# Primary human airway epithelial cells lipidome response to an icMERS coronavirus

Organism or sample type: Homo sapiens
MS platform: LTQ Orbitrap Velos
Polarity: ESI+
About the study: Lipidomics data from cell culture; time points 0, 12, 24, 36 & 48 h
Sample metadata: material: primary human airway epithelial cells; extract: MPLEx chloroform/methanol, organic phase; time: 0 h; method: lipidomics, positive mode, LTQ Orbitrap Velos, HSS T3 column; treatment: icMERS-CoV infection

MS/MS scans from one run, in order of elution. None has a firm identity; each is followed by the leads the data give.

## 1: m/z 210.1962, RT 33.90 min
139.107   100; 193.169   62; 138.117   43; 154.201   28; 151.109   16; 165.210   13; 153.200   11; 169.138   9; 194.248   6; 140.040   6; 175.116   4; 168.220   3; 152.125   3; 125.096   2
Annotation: The ion is C12H24N3+. This scan alone may not settle the call. Much of the strong signal is not assigned to this ion.

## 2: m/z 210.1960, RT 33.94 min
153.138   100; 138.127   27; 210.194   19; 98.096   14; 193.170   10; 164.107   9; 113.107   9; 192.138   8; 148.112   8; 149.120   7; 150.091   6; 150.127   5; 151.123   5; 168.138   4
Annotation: Fragment formulas: 153.138 C9H17N2+, 138.127 C9H16N+. Likely formula C12H23N3 ([M+H]+, ion C12H24N3+). (p = 0.85)

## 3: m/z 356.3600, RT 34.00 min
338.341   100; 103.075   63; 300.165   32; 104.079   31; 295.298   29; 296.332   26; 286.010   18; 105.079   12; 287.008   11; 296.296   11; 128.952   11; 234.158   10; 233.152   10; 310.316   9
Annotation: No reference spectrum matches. Formula: undetermined. Small ions: 103.075 C5H11O2+.

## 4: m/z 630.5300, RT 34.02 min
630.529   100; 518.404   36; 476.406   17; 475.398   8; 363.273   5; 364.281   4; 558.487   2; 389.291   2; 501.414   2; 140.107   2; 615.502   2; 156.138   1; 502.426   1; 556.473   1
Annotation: Reads as inorganic or metal-containing ion. This scan alone may not settle the call. (p = 0.78)

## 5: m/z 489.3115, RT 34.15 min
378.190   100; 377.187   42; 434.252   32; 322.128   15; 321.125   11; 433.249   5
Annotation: The ion is C29H46O4P+. This scan alone may not settle the call. Much of the strong signal is not assigned to this ion.

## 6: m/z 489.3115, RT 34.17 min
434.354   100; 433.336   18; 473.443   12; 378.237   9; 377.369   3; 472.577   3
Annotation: The ion is C29H46O4P+. This scan alone may not settle the call. Much of the strong signal is not assigned to this ion.

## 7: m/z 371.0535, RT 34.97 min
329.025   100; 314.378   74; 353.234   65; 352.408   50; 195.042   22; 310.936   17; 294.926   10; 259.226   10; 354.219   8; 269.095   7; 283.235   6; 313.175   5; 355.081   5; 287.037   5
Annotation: Reads as metal adduct ion. This scan alone may not settle the call. (p = 0.76)

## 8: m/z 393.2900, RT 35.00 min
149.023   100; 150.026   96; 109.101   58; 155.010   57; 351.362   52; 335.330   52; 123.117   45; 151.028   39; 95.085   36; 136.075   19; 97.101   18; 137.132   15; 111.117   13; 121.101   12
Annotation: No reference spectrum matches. Formula: undetermined. Small ions: 137.132 C10H17+, 123.117 C9H15+, 121.101 C9H13+, 109.101 C8H13+, 97.101 C7H13+, 95.085 C7H11+.

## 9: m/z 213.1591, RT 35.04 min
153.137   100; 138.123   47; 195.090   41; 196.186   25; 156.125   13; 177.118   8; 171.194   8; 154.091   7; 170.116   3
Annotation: The ion is C11H21N2O2+. This scan alone may not settle the call.

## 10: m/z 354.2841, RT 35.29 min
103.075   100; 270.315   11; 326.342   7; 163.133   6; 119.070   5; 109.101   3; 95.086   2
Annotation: Fragment formulas: 163.133 C8H19O3+, 119.070 C5H11O3+, 103.075 C5H11O2+. Best ion formula, uncertain: C17H40NO6+. Class: Organooxygen compounds. (p = 0.68).
Ranked candidates for C17H36O6 [M+NH4]+: CCCCOCCOCCOCOCCOCCOCCCC, p=0.30; not listed, p=0.70

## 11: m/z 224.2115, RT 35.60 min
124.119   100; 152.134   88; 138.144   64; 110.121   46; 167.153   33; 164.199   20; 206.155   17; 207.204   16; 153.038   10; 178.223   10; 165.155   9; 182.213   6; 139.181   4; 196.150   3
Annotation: The ion is C13H26N3+. This scan alone may not settle the call. Much of the strong signal is not assigned to this ion.

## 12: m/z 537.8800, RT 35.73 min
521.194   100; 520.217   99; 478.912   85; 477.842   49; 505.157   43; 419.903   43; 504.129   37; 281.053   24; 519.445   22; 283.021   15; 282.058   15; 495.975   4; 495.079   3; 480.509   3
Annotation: Reads as inorganic or metal-containing ion. This scan alone may not settle the call. (p = 0.77)

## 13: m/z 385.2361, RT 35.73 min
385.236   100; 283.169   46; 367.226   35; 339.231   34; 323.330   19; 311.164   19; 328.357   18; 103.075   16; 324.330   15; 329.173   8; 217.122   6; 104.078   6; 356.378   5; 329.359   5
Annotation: Assigned ions: 367.226 C24H31O3+, 339.231 C23H31O2+, 311.164 C20H23O3+, 283.169 C19H23O2+. Likely formula C24H32O4 ([M+H]+, ion C24H33O4+). (p = 0.70)

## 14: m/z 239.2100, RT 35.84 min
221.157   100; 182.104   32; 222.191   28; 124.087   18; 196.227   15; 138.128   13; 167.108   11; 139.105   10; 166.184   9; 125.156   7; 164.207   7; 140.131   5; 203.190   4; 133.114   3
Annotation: The ion is C14H27N2O+. This scan alone may not settle the call. Much of the strong signal is not assigned to this ion.

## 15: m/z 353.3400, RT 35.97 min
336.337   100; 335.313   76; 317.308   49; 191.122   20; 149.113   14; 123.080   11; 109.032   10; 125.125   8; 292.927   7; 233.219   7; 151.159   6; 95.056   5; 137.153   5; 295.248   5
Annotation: The ion is C23H45O2+. This scan alone may not settle the call. Much of the strong signal is not assigned to this ion.

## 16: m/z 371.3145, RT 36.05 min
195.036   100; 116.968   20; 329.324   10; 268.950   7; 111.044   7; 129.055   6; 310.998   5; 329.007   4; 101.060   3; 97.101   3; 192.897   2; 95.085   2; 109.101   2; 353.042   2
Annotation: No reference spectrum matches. Formula: undetermined. Small ions: 129.055 C6H9O3+, 111.044 C6H7O2+.

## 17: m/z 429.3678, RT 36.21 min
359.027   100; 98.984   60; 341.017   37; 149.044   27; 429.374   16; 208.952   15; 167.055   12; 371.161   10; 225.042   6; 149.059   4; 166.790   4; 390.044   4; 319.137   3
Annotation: Reads as siloxane background ion. (p = 0.95)

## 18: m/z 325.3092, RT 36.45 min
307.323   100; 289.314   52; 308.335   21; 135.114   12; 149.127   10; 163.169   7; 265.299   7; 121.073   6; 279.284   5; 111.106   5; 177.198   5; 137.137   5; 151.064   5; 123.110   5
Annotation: The ion is C21H41O2+. This scan alone may not settle the call. Much of the strong signal is not assigned to this ion.

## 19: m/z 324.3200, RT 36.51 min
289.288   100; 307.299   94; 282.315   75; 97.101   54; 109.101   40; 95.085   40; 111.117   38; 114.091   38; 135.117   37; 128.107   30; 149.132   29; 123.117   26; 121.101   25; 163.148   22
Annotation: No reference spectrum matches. Formula: undetermined. Small ions: 123.117 C9H15+, 121.101 C9H13+, 114.091 C6H12NO+, 111.117 C8H15+, 109.101 C8H13+, 97.101 C7H13+, 95.085 C7H11+.

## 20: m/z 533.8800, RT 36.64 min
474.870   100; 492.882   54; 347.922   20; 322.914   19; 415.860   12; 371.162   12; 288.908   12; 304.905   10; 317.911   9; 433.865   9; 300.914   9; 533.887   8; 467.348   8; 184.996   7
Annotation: Reads as inorganic or metal-containing ion. (p = 0.80)

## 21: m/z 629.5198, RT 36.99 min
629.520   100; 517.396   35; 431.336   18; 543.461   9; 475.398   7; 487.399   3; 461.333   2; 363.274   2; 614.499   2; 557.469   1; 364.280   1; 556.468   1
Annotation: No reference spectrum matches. Tentative formulas, best first: C34H69N4O6+ 0.09.

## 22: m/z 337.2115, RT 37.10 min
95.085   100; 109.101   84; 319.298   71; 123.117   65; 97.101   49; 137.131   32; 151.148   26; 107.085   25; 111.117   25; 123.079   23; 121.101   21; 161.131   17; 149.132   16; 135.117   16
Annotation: Best ion formula, uncertain: C18H29N2O4+. The call may need more than this one scan. (p = 0.67)

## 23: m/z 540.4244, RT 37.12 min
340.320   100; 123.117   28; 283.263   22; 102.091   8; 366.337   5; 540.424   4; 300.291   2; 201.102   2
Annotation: Fragments: 340.320 C21H42NO2+, 283.263 C18H35O2+, 123.117 C9H15+, 102.091 C5H12NO+. Likely formula C31H57NO6 ([M+H]+, ion C31H58NO6+). Class: Fatty Acyls. (p = 0.79).
Ranked candidates for C31H57NO6 [M+H]+: CCCCCCCCCCCCCCCC(=O)OCCN1C(C)(C)CC(OC(=O)CCC(=O)O)CC1(C)C (in silico), p=0.23; not listed, p=0.77

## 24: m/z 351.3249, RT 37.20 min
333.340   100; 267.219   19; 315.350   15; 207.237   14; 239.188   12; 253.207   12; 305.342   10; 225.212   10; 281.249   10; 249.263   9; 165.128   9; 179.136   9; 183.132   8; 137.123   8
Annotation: The ion is C23H43O2+. This scan alone may not settle the call. Much of the strong signal is not assigned to this ion.

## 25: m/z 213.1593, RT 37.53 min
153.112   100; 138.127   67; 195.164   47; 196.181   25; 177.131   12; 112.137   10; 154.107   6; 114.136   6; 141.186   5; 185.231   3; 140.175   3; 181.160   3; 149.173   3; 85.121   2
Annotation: The ion is C11H21N2O2+. This scan alone may not settle the call. Much of the strong signal is not assigned to this ion.

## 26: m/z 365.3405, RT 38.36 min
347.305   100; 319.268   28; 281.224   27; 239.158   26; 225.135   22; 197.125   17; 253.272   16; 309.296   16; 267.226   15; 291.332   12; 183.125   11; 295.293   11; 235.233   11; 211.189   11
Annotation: The ion is C24H45O2+. This scan alone may not settle the call. Much of the strong signal is not assigned to this ion.

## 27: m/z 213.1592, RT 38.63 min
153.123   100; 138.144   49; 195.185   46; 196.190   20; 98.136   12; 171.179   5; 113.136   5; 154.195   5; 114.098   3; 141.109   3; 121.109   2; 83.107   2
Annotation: The ion is C11H21N2O2+. This scan alone may not settle the call. Much of the strong signal is not assigned to this ion.

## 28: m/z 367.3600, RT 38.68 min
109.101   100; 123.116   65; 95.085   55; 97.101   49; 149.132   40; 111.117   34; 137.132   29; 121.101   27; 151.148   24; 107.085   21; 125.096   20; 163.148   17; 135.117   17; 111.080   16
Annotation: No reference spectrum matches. Formula: undetermined. Small ions: 149.132 C11H17+, 137.132 C10H17+, 123.116 C9H15+, 121.101 C9H13+, 111.117 C8H15+, 109.101 C8H13+, 97.101 C7H13+, 95.085 C7H11+.

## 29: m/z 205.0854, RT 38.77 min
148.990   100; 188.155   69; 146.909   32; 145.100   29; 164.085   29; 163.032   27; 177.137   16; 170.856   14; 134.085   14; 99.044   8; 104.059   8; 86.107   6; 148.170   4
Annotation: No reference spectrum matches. Formula: undetermined. Small ions: 145.100 C11H13+, 99.044 C5H7O2+.
